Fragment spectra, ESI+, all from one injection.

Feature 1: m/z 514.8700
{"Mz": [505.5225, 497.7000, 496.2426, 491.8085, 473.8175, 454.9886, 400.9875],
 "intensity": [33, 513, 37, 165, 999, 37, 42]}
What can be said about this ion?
Reads as inorganic or metal-containing ion. Retention time: 5.7 min.

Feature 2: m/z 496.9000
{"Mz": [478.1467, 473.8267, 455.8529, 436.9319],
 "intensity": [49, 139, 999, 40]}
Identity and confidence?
Reads as inorganic or metal-containing ion. A better scan would help confirm this. Retention time: 5.6 min.

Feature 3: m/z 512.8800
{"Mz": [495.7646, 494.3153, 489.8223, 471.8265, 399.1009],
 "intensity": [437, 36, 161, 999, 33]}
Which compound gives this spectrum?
Reads as inorganic or metal-containing ion. A better scan would help confirm this. Retention time: 5.5 min.

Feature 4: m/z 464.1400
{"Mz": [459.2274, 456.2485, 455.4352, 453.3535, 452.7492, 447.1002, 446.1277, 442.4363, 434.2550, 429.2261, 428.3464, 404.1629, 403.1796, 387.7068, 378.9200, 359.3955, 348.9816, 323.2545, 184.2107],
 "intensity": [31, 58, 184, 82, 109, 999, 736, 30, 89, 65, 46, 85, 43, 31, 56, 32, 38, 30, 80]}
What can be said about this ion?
Losses from the precursor: H2O to 446.1277. Formula candidates: C30H23ClNO2+ (score 0.20, explains 35%); C18H26NO13+ (score 0.13, explains 30%). Retention time: 4.7 min.

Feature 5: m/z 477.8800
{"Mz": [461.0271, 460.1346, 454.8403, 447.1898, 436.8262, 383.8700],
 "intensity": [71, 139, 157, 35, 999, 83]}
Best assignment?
Reads as inorganic or metal-containing ion. A better scan would help confirm this. Retention time: 5.5 min.

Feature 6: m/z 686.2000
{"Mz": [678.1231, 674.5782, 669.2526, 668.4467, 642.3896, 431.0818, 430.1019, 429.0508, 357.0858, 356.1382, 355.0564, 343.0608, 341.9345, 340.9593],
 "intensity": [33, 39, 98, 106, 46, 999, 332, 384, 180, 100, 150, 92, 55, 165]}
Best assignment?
Formula candidates: C26H41NO18P+ (score 0.12, explains 74%). Retention time: 5.0 min.

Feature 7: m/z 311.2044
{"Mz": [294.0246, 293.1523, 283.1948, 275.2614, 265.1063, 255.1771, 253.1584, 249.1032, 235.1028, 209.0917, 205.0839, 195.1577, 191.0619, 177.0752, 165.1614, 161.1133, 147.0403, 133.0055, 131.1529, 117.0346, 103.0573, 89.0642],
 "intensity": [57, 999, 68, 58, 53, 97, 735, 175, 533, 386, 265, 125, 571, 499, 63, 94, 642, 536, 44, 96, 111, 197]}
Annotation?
Best ion formula, uncertain: C14H31O7+. A better scan would help confirm this. Much of the strong signal is not assigned to this ion. Retention time: 4.5 min.

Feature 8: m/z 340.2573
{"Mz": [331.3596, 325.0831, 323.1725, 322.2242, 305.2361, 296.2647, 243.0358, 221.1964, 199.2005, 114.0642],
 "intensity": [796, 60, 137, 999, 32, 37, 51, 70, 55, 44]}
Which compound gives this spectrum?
C18H34N3O3+; most likely C18H33N3O3 as [M+H]+. No structure assigned. A better scan would help confirm this. Retention time: 4.3 min.
Possible structures for C18H33N3O3 [M+H]+ (probability): O=C1CCCCCNC(=O)CCCCCNC(=O)CCCCCN1 (0.35); 1-[4,6-bis(1-hydroxypentyl)-1,3,5-triazin-2-yl]pentan-1-ol, CCCCC(O)c1nc(C(O)CCCC)nc(C(O)CCCC)n1 (0.03); something else (0.62)
Assigned peaks: 114.0642 C4H8N3O+

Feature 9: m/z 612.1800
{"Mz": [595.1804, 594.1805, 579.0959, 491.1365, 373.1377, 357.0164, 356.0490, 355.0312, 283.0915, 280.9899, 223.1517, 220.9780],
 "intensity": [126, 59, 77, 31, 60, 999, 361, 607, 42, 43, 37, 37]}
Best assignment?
Reads as siloxane background ion. A better scan would help confirm this. Retention time: 4.8 min.

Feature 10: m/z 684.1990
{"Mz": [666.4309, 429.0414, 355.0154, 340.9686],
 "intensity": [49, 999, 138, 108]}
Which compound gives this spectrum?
Reads as siloxane background ion. A better scan would help confirm this. Retention time: 4.8 min.

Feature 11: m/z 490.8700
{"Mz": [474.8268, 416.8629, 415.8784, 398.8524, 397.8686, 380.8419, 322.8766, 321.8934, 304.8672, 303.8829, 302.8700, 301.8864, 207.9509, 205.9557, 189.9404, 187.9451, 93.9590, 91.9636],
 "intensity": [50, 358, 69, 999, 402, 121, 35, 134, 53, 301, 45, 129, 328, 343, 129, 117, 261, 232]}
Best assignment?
Reads as inorganic or metal-containing ion. Retention time: 5.6 min.

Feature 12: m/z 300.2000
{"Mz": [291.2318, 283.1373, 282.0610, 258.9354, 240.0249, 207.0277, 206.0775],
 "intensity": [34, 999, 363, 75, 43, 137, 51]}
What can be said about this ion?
Best ion formula, uncertain: C12H30NO7+. A better scan would help confirm this. Much of the strong signal is not assigned to this ion. Retention time: 5.1 min.

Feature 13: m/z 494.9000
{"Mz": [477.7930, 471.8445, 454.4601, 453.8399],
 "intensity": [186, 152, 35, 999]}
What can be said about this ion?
Reads as inorganic or metal-containing ion. A better scan would help confirm this. Retention time: 5.3 min.

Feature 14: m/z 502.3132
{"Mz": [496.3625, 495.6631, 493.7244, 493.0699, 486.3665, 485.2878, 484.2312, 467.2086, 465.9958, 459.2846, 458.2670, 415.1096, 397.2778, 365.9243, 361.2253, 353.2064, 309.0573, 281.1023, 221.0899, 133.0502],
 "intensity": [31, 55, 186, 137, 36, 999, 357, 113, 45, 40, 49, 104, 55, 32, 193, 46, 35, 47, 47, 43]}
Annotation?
Best ion formula, uncertain: C29H44NO6+. A better scan would help confirm this. Retention time: 4.6 min.
Assigned peaks: 485.2878 C29H41O6+ loss of NH3; 353.2064 C23H29O3+; 281.1023 C14H17O6+; 133.0502 C5H9O4+

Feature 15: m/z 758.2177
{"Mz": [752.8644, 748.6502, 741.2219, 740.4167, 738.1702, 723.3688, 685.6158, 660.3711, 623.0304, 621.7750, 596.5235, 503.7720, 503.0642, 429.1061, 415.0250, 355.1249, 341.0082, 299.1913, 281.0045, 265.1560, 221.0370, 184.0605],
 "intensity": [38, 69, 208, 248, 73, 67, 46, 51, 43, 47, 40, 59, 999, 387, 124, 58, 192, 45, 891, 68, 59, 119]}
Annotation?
Reads as siloxane background ion. A better scan would help confirm this. Retention time: 5.1 min.

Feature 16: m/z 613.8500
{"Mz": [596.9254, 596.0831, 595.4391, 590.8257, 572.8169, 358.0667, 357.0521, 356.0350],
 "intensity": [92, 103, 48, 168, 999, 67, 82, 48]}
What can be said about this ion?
Reads as inorganic or metal-containing ion. A better scan would help confirm this. Retention time: 5.4 min.

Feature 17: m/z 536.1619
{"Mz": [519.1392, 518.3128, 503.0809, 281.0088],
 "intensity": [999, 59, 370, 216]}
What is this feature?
Reads as siloxane background ion. A better scan would help confirm this. Retention time: 4.4 min.

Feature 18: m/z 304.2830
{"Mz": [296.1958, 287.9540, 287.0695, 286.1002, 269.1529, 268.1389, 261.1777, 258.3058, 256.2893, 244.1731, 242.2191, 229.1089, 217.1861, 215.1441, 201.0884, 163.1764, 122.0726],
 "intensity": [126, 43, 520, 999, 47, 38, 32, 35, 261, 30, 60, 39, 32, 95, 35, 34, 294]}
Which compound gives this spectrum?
Composition C17H38NO3+; not identified further. A better scan would help confirm this. Much of the strong signal is not assigned to this ion. Retention time: 4.6 min.

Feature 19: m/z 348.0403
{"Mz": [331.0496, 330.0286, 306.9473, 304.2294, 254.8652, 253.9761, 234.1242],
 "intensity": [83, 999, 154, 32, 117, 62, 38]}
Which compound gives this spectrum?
Reads as inorganic or metal-containing ion. A better scan would help confirm this. Retention time: 5.2 min.

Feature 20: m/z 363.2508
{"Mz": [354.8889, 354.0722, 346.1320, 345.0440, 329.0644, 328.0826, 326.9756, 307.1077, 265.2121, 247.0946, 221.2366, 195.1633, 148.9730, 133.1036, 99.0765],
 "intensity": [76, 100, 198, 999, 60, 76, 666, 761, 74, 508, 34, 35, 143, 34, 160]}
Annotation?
Best ion formula, uncertain: C22H35O4+. A better scan would help confirm this. Much of the strong signal is not assigned to this ion. Retention time: 4.8 min.

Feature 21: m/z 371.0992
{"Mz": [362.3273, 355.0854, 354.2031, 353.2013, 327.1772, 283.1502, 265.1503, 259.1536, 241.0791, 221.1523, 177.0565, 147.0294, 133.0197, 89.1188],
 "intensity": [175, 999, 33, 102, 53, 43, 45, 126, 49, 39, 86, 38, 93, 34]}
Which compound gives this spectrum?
Reads as siloxane background ion. A better scan would help confirm this. Retention time: 4.3 min.

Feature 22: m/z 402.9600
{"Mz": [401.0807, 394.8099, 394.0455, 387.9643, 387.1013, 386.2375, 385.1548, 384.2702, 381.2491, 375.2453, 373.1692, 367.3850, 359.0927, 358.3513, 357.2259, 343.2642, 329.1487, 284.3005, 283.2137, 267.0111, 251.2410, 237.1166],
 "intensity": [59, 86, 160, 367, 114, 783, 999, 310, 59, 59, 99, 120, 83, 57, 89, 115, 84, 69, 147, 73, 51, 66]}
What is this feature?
Reads as inorganic or metal-containing ion. A better scan would help confirm this. Retention time: 5.0 min.

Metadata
Source: Homo sapiens
Instrument: LTQ Orbitrap Velos
Preparation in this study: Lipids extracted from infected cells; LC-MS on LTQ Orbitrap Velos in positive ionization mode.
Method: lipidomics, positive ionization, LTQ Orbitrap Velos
Dose: MOI 5
Time: 36 h post-infection
Treatment: icSARS-CoV delta ORF6 mutant infection
Strain: 2B4
Material: cells
Dataset: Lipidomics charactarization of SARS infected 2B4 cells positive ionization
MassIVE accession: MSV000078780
